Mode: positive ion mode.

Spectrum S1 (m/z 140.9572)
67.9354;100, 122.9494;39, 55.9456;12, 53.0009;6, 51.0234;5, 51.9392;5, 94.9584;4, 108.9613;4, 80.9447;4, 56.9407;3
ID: Reads as inorganic or metal-containing ion. Estimated probability 0.80. Retention time: 109.3 min.

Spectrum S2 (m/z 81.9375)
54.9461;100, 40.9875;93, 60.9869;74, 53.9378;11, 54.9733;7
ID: Reads as inorganic or metal-containing ion. Estimated probability 0.65. Retention time: 109.3 min.

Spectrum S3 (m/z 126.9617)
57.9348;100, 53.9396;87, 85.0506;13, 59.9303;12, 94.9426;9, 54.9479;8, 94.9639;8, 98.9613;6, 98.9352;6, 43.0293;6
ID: Reads as inorganic or metal-containing ion. Estimated probability 0.80. Retention time: 109.4 min.

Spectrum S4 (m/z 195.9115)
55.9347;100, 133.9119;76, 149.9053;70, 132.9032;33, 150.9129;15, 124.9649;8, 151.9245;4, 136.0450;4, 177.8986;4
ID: Reads as inorganic or metal-containing ion. Estimated probability 0.80. Retention time: 109.6 min.

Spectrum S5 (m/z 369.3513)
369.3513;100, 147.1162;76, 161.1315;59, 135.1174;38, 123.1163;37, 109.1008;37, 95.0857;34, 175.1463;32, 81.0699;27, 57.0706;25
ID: Tentatively 5-beta-cholestan-3-beta,6-beta-diol, CC(C)CCCC(C)C1CCC2C3CC(O)C4CC(O)CCC4(C)C3CCC12C or a related isomer (C27H48O2, [M+H-2H2O]+). Class: Steroids and steroid derivatives. Estimated probability 0.67. Retention time: 109.6 min.
Assigned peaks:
  369.3513: C27H45+ precursor
  161.1315: C12H17+
  147.1162: C11H15+
  135.1174: C10H15+
  123.1163: C9H15+
  109.1008: C8H13+
  95.0857: C7H11+
  81.0699: C6H9+
  57.0706: C4H9+
Candidates, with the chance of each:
  Cholesterol, CC(C)CCCC(C)C1CCC2C3CC=C4CC(O)CCC4(C)C3CCC12C as [M+H-H2O]+ 30%
  5-beta-cholestan-3-beta,6-beta-diol, CC(C)CCCC(C)C1CCC2C3CC(O)C4CC(O)CCC4(C)C3CCC12C as [M+H-2H2O]+ 5%
  other 65%

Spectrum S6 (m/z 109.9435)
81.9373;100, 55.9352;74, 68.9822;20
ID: Reads as inorganic or metal-containing ion. Estimated probability 0.80. Retention time: 109.7 min.

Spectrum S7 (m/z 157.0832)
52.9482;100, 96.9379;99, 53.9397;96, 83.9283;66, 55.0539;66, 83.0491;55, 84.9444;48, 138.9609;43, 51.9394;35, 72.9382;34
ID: Fragments with one fitting formula: 83.0491 C5H7O+. No formula scored well. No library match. Retention time: 109.7 min.

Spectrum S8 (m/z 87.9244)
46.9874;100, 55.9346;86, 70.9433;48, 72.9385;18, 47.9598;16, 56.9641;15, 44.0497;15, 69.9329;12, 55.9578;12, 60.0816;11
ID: Reads as inorganic or metal-containing ion. Estimated probability 0.80. Retention time: 109.7 min.

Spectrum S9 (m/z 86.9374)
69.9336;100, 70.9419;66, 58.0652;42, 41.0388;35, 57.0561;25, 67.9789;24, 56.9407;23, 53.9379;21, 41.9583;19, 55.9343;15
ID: No formula scored well. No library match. Retention time: 109.9 min.

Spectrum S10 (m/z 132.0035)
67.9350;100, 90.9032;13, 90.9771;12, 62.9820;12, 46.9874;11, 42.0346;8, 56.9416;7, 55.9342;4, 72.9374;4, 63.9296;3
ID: Reads as inorganic or metal-containing ion. Estimated probability 0.80. Retention time: 109.9 min.

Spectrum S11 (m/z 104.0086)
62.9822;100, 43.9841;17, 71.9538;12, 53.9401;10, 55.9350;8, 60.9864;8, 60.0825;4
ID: Reads as inorganic or metal-containing ion. Estimated probability 0.80. Retention time: 110.0 min.

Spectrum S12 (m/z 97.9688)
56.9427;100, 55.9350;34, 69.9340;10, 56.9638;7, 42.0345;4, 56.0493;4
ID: Reads as inorganic or metal-containing ion. Estimated probability 0.80. Retention time: 110.0 min.

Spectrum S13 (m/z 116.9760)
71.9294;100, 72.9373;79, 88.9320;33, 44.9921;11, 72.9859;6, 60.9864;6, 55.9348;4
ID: Reads as inorganic or metal-containing ion. Estimated probability 0.80. Retention time: 110.0 min.

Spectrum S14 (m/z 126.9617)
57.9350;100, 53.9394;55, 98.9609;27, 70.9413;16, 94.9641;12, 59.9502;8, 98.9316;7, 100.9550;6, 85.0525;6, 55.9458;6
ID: Reads as inorganic or metal-containing ion. Estimated probability 0.80. Retention time: 110.1 min.

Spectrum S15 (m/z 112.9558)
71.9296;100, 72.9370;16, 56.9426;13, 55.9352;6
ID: Reads as inorganic or metal-containing ion. Estimated probability 0.80. Retention time: 110.1 min.

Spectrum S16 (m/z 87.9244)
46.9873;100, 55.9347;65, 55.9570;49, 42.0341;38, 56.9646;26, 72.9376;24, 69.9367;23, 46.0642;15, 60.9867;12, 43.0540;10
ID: Reads as inorganic or metal-containing ion. Estimated probability 0.80. Retention time: 110.3 min.

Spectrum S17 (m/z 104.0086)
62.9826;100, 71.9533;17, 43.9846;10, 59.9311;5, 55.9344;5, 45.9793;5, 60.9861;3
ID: Reads as inorganic or metal-containing ion. Estimated probability 0.80. Retention time: 110.5 min.

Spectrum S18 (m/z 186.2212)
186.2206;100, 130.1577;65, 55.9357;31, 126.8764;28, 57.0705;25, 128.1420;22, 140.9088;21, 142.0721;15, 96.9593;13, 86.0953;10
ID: Composition C12H28N+; not identified further. Retention time: 110.5 min.

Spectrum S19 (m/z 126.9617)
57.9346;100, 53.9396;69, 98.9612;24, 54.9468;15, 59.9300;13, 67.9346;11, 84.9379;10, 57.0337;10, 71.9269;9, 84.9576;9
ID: Reads as inorganic or metal-containing ion. Estimated probability 0.80. Retention time: 110.6 min.

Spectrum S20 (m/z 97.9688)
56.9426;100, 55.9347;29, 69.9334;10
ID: Reads as inorganic or metal-containing ion. Estimated probability 0.80. Retention time: 110.6 min.

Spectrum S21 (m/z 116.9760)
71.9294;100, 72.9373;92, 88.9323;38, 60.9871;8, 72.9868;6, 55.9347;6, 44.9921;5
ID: Reads as inorganic or metal-containing ion. Estimated probability 0.80. Retention time: 110.6 min.

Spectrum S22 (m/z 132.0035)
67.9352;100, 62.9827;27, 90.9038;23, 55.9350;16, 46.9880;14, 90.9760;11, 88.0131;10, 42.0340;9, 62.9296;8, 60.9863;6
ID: Reads as inorganic or metal-containing ion. Estimated probability 0.80. Retention time: 110.7 min.

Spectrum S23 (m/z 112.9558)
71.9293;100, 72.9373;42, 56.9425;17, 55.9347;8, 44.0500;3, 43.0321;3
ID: Reads as inorganic or metal-containing ion. Estimated probability 0.80. Retention time: 110.7 min.

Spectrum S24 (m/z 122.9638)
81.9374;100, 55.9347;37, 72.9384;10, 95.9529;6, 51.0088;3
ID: Reads as inorganic or metal-containing ion. Estimated probability 0.80. Retention time: 110.8 min.

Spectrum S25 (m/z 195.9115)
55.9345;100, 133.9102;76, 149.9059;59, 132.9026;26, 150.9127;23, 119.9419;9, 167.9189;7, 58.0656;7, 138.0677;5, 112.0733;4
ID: Reads as inorganic or metal-containing ion. Estimated probability 0.80. Retention time: 110.8 min.

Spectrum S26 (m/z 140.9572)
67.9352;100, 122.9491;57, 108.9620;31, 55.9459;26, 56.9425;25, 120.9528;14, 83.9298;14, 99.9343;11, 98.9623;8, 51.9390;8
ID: Reads as inorganic or metal-containing ion. Estimated probability 0.80. Retention time: 110.8 min.

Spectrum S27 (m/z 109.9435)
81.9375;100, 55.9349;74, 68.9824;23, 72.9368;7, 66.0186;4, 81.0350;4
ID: Reads as inorganic or metal-containing ion. Estimated probability 0.80. Retention time: 110.9 min.

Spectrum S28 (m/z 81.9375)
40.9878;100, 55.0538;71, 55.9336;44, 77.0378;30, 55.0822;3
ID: No formula scored well. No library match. Retention time: 110.9 min.

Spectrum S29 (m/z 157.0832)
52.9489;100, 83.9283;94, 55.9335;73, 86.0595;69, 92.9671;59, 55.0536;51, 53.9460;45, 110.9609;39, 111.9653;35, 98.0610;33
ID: Fragments with one fitting formula: 86.0595 C4H8NO+. No formula scored well. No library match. Retention time: 110.9 min.

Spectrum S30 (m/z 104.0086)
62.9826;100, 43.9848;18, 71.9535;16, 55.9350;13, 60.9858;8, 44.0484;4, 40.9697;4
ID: Reads as inorganic or metal-containing ion. Estimated probability 0.80. Retention time: 111.1 min.

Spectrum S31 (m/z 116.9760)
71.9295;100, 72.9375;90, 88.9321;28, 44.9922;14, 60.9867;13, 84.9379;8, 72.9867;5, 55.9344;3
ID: Reads as inorganic or metal-containing ion. Estimated probability 0.80. Retention time: 111.2 min.

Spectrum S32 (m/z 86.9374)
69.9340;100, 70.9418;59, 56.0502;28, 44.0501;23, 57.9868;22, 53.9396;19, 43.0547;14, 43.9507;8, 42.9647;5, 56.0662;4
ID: No formula scored well. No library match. Retention time: 111.2 min.

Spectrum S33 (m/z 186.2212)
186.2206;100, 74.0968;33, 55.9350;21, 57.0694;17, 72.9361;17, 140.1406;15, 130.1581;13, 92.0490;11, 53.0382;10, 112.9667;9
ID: Composition C12H28N+; not identified further. Retention time: 111.2 min.

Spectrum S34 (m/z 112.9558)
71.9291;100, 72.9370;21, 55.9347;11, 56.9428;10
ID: Reads as inorganic or metal-containing ion. Estimated probability 0.80. Retention time: 111.3 min.

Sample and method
Organism: Homo sapiens
Instrument: 6545 Q-TOF LC/MS
Project: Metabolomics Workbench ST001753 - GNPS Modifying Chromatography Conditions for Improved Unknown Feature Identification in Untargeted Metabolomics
Tags: GNPS
